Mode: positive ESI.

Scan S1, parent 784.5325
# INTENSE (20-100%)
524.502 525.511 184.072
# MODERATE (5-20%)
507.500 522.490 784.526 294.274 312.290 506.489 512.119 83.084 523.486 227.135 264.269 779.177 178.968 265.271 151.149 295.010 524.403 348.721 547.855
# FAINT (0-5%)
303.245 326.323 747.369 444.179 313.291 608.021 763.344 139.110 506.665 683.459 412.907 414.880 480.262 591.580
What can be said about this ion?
Fragment formulas: 524.502 C33H66NO3+, 184.072 C5H15NO4P+. Tentatively the lipid PI-Cer 33:0;O3 (C39H78NO12P, [M+H]+). Confidence 0.57. Elutes at 522 s.

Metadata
Mass spectrometer: maXis
Study design: Untargeted metabolomics of mouse tissues (feces, cecum, small and fetal intestine, placenta, brain) in a murine model of autism. Dams were given Streptococcus or saline, and PIC or saline control treatments, and offspring and maternal samples were profiled.
Run details: run type: blank
Dataset: CalTech murine model autism study
Tags: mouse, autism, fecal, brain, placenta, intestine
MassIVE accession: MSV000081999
